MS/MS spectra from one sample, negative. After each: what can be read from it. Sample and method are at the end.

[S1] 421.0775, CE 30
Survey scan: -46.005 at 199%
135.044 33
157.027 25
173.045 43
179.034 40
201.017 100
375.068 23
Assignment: Best ion formula, uncertain: C17H18NaO11-. Another ion of the same compound would help confirm this. Confidence 0.75. tR 2.2 min.
Peak assignments: m/z 135.044 C8H7O2-; m/z 157.027 C8H6NaO2-; m/z 173.045 C7H9O5-; m/z 179.034 C9H7O4-; m/z 201.017 C9H6NaO4-; m/z 375.068 C16H16NaO9- (loss of CH2O2)

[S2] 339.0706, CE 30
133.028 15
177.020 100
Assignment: [M-H]- of C15H16O9; a weak lead is Esculin, O=c1ccc2cc(OC3OC(CO)C(O)C(O)C3O)c(O)cc2o1 or something close to it. Confidence 0.52. tR 2.3 min.
Ranked candidates for C15H16O9 [M-H]-: Esculin, O=c1ccc2cc(OC3OC(CO)C(O)C(O)C3O)c(O)cc2o1 (0.52); Cichoriin, O=c1ccc2cc(O)c(OC3OC(CO)C(O)C(O)C3O)cc2o1 (0.06); Daphnin, O=c1ccc2ccc(OC3OC(CO)C(O)C(O)C3O)c(O)c2o1 (0.04); other (0.38)
Peak assignments: m/z 133.028 C8H5O2-; m/z 177.020 C9H5O4- (loss of C6H10O5)

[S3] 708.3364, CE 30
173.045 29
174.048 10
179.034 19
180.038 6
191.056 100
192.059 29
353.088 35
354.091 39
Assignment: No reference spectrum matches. No confident formula. The spectrum may be mixed. tR 3.1 min.

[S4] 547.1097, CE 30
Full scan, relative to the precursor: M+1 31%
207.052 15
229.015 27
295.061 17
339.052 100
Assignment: The ion is C25H23O14-. This scan alone may not settle the call. Confidence 0.92. tR 3.3 min.
Peak assignments: m/z 295.061 C17H11O5-; m/z 339.052 C18H11O7-

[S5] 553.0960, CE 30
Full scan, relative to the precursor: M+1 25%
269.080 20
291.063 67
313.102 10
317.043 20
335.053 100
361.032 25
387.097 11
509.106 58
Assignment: C25H22NaO13-; most likely C25H24O13 as [M+Na-2H]-. No structure assigned. Another ion of the same compound would help confirm this. Confidence 0.89. tR 3.5 min.
Peak assignments: m/z 269.080 C16H13O4-; m/z 291.063 C16H12NaO4-; m/z 317.043 C17H10NaO5-; m/z 335.053 C17H12NaO6-; m/z 361.032 C18H10NaO7- (loss of C7H12O6); m/z 509.106 C24H22NaO11- (loss of CO2)

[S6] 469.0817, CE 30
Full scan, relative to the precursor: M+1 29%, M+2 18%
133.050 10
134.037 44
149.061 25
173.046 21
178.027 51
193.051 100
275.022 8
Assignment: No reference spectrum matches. Tentative formulas, best first: C20H21O11S- (89% of fragment height). Top candidate: [M-H]- of C20H22O11S. Assuming C20H21O11S-: fragments: 275.022 C10H11O7S-, 193.051 C10H9O4-, 173.046 C7H9O5-, 149.061 C9H9O2-, 133.050 C5H9O4-. tR 3.7 min.

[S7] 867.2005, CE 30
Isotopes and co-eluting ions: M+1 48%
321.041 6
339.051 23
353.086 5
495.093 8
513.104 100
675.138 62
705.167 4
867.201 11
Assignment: Best ion formula, uncertain: C41H39O21-. Confidence 0.60. tR 3.8 min.
Peak assignments: m/z 339.051 C18H11O7-; m/z 353.086 C16H17O9-; m/z 495.093 C25H19O11-; m/z 513.104 C25H21O12-; m/z 675.138 C27H31O20- (loss of C14H8O); m/z 867.201 C41H39O21- (precursor)

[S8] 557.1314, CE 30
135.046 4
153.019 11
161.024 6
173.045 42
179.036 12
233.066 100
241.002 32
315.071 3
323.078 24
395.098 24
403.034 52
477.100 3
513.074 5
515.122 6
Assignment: Best ion formula, uncertain: C27H25O13-. Another ion of the same compound would help confirm this. Confidence 0.50. The spectrum may be mixed. tR 3.9 min.
Peak assignments: m/z 135.046 C8H7O2-; m/z 153.019 C7H5O4-; m/z 161.024 C9H5O3-; m/z 173.045 C7H9O5-; m/z 179.036 C9H7O4-; m/z 233.066 C9H13O7-; m/z 395.098 C18H19O10- (loss of C9H6O3)

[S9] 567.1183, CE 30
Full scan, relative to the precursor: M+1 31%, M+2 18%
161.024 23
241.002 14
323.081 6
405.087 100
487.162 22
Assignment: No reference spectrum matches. Tentative formulas, best first: C25H27O13S- (85% of fragment height). tR 4.0 min.

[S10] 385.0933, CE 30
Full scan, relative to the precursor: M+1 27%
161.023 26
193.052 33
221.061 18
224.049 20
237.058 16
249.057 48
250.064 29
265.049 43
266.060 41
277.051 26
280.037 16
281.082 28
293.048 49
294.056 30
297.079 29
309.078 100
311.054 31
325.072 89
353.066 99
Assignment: The ion is C20H17O8-. This scan alone may not settle the call. tR 4.2 min.

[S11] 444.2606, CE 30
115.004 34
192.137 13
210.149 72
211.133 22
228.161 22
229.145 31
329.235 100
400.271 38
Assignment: C22H38NO8-; most likely C22H39NO8 as [M-H]-. No structure assigned. Class: Carboxylic acids and derivatives. Confidence 0.89. tR 4.3 min.
Peak assignments: m/z 115.004 C4H3O4-; m/z 210.149 C12H20NO2-; m/z 211.133 C12H19O3-; m/z 228.161 C12H22NO3-; m/z 229.145 C12H21O4-; m/z 329.235 C21H31NO2-•; m/z 400.271 C21H38NO6- (loss of CO2)

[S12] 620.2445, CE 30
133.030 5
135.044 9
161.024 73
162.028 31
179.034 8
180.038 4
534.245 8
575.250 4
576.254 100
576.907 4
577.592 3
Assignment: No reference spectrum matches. Tentative formulas, best first: C33H38N3O7S- (84% of fragment height). Precursor loses CO2 to 576.254. tR 4.3 min.

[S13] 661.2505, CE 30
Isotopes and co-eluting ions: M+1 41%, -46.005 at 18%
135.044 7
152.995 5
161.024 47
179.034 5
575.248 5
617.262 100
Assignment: Best ion formula, uncertain: C33H41O14-. tR 4.4 min.

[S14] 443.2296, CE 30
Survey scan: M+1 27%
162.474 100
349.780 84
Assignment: Best ion formula, uncertain: C22H35O9-. Another ion of the same compound would help confirm this. Much of the strong signal is not assigned to this ion. tR 4.5 min.

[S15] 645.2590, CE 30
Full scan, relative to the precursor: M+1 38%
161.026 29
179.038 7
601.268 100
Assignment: Best ion formula, uncertain: C33H41O13-. This scan alone may not settle the call. tR 5.1 min.

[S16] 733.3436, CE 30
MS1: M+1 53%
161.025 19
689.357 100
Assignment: Best ion formula, uncertain: C32H58ClO16-. Another ion of the same compound would help confirm this. tR 5.3 min.

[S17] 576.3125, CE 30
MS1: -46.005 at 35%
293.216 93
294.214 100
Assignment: The ion is C28H47O12-. What was isolated is the M+1 isotope of that ion. tR 5.4 min.

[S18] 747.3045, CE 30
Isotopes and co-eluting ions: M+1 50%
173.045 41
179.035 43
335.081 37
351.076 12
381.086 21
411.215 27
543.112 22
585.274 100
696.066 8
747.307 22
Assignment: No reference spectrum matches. Tentative formulas, best first: C42H43N4O9- (94% of fragment height). tR 5.5 min.

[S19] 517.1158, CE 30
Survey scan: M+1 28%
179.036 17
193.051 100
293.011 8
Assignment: Best ion formula, uncertain: C28H21O10-. Confidence 0.89. tR 5.5 min.
Peak assignments: m/z 193.051 C10H9O4-

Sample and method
Species: Ipomoea batatas
Acquired on: Shimadzu LCMS-9030
Material: leaves
Method: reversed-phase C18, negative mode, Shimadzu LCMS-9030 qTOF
Extract: 80% methanol
Strain: Jane
This injection: chromatography: Reversed phase; Shim pack Velox C18 (100 x 2.1 mm, 2.7 um)
Title: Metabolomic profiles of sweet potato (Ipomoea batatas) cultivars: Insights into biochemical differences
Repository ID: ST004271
